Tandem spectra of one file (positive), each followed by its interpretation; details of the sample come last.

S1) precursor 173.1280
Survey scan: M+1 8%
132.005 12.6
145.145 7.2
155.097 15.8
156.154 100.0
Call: Ion formula probably C8H17N2O2+. Another ion of the same compound would help confirm this. Some main peaks are unassigned, so the spectrum may be mixed. Elutes at 723 s. Collision energy 35.

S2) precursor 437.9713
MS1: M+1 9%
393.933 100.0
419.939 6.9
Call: Likely inorganic or metal-containing ion. This scan alone may not settle the call. Estimated probability 0.78. Elutes at 625 s. Collision energy 35.

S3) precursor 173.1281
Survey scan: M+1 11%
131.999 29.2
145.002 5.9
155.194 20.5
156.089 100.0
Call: Ion formula probably C8H17N2O2+. This scan alone may not settle the call. Elutes at 712 s. Collision energy 35.

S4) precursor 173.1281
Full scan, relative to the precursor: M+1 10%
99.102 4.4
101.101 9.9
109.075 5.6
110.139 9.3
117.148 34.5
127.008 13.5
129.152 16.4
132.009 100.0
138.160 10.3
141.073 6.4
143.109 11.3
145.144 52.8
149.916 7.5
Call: Ion formula probably C8H17N2O2+. Another ion of the same compound would help confirm this. Some main peaks are unassigned, so the spectrum may be mixed. Elutes at 726 s. Collision energy 35.

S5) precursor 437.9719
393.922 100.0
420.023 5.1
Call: Likely inorganic or metal-containing ion. This scan alone may not settle the call. Estimated probability 0.78. Elutes at 622 s. Collision energy 35.

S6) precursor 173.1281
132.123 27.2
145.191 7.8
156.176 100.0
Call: Ion formula probably C8H17N2O2+. This scan alone may not settle the call. Some main peaks are unassigned, so the spectrum may be mixed. Elutes at 702 s. Collision energy 35.

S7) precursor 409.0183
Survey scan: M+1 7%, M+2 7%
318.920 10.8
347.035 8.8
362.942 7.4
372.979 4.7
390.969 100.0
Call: Likely inorganic or metal-containing ion. This scan alone may not settle the call. Estimated probability 0.78. Elutes at 622 s. Collision energy 35.

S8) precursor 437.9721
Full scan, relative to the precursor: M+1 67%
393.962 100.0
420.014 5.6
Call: Likely inorganic or metal-containing ion. This scan alone may not settle the call. Estimated probability 0.78. Elutes at 619 s. Collision energy 35.

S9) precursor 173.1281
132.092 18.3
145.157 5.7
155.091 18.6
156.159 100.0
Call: Ion formula C8H17N2O2+; adduct and structure open. This scan alone may not settle the call. Some main peaks are unassigned, so the spectrum may be mixed. Elutes at 719 s. Collision energy 35.

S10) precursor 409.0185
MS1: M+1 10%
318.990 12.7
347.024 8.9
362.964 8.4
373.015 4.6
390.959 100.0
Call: Likely inorganic or metal-containing ion. This scan alone may not settle the call. Estimated probability 0.78. Elutes at 619 s. Collision energy 35.

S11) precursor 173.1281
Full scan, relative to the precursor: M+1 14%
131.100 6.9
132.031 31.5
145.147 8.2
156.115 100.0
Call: Ion formula probably C8H17N2O2+. This scan alone may not settle the call. Some main peaks are unassigned, so the spectrum may be mixed. Elutes at 706 s. Collision energy 35.

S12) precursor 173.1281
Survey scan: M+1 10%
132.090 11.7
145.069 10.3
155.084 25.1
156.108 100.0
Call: Ion formula probably C8H17N2O2+. Another ion of the same compound would help confirm this. Some main peaks are unassigned, so the spectrum may be mixed. Elutes at 730 s. Collision energy 35.

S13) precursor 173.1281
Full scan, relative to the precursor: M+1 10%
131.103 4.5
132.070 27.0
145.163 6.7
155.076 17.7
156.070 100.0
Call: Ion formula probably C8H17N2O2+. This scan alone may not settle the call. Some main peaks are unassigned, so the spectrum may be mixed. Elutes at 710 s. Collision energy 35.

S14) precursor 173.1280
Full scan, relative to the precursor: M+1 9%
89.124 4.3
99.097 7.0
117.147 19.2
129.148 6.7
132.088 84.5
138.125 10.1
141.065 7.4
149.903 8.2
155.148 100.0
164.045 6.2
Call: Ion formula probably C8H17N2O2+. Another ion of the same compound would help confirm this. Some main peaks are unassigned, so the spectrum may be mixed. Elutes at 724 s. Collision energy 35.

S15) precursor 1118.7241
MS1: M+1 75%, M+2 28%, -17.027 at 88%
520.443 34.9
623.597 100.0 C40H79O4+
794.573 53.3
1086.695 89.4 C54H106NO16P2+ (loss of CH4O)
Call: Ion formula probably C55H110NO17P2+. Estimated probability 0.60. Elutes at 669 s. Collision energy 35.

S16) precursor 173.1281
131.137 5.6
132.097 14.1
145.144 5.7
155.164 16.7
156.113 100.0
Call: Ion formula C8H17N2O2+; adduct and structure open. This scan alone may not settle the call. Some main peaks are unassigned, so the spectrum may be mixed. Elutes at 717 s. Collision energy 35.

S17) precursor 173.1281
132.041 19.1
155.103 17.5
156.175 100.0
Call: Ion formula probably C8H17N2O2+. This scan alone may not settle the call. Some main peaks are unassigned, so the spectrum may be mixed. Elutes at 714 s. Collision energy 35.

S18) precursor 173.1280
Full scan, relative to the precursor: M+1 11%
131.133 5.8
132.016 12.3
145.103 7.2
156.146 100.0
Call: Ion formula probably C8H17N2O2+. Another ion of the same compound would help confirm this. Some main peaks are unassigned, so the spectrum may be mixed. Elutes at 728 s. Collision energy 35.

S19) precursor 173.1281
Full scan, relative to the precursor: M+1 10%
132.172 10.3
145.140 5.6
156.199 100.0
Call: Ion formula C8H17N2O2+; adduct and structure open. This scan alone may not settle the call. Some main peaks are unassigned, so the spectrum may be mixed. Elutes at 721 s. Collision energy 35.

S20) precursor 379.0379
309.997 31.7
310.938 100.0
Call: Likely inorganic or metal-containing ion. Estimated probability 0.65. Elutes at 718 s. Collision energy 35.

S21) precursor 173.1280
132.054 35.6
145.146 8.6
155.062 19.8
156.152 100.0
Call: Ion formula probably C8H17N2O2+. This scan alone may not settle the call. Some main peaks are unassigned, so the spectrum may be mixed. Elutes at 700 s. Collision energy 35.

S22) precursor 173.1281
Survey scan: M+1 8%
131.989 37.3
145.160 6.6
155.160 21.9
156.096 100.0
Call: Ion formula probably C8H17N2O2+. This scan alone may not settle the call. Some main peaks are unassigned, so the spectrum may be mixed. Elutes at 708 s. Collision energy 35.

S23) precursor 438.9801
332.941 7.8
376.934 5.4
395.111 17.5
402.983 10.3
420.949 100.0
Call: Likely inorganic or metal-containing ion. This scan alone may not settle the call. Estimated probability 0.78. Elutes at 621 s. Collision energy 35.

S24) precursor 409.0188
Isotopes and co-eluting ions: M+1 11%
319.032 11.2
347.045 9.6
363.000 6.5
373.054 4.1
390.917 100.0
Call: Likely inorganic or metal-containing ion. This scan alone may not settle the call. Estimated probability 0.78. Elutes at 620 s. Collision energy 35.

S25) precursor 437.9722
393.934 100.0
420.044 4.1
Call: Likely inorganic or metal-containing ion. This scan alone may not settle the call. Estimated probability 0.78. Elutes at 621 s. Collision energy 35.

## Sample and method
Source given for the study: Brassica oleracea var. capitata
MS platform: LTQ-FT (Thermo Fisher Scientific)
This injection: tissue: leaf; cultivar: Teruyoshi; organism: Brassica oleracea var. capitata
Data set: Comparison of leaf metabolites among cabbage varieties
